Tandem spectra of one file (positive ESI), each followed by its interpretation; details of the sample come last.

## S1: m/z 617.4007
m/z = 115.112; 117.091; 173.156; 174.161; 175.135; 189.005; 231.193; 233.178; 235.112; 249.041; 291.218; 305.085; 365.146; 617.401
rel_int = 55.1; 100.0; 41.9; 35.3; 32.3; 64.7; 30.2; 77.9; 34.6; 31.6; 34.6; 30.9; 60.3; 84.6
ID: Small ions: 174.161 C8H20N3O+. Eluted at 8.7 min.

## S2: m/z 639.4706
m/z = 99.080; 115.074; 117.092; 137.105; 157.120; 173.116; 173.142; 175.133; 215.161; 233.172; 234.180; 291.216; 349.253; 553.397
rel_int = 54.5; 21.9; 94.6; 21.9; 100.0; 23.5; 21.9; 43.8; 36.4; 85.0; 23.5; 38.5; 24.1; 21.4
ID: Ion formula probably C33H67O11+. A better scan would help confirm this. Eluted at 8.6 min.

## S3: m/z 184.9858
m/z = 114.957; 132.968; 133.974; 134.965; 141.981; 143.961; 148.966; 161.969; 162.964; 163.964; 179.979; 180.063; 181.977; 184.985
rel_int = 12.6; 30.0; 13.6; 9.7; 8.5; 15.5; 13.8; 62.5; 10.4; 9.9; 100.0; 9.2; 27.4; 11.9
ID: Likely inorganic or metal-containing ion. A better scan would help confirm this. (p = 0.78). Eluted at 10.0 min.

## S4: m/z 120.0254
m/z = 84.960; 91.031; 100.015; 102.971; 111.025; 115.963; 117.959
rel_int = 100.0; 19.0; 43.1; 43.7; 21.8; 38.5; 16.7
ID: Likely inorganic or metal-containing ion. (p = 0.80). Eluted at 10.0 min.

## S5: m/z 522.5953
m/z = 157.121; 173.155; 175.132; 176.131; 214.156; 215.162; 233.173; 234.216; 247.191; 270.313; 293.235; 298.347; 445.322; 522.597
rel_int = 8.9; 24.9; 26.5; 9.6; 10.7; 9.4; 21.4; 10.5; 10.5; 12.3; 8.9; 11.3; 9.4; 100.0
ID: Ion formula probably C36H76N+. A better scan would help confirm this. Eluted at 9.8 min.

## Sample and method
Organism: Homo sapiens
Instrument: maXis
Study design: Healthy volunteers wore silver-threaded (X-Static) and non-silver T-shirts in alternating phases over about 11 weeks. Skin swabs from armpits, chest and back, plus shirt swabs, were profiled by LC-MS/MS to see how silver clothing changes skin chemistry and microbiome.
Material: skin swab, armpit
Clinical group: healthy
Method: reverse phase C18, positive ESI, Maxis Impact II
Time: Week 9
Dataset: Lululemon clothes study
Keywords: clothes, beauty
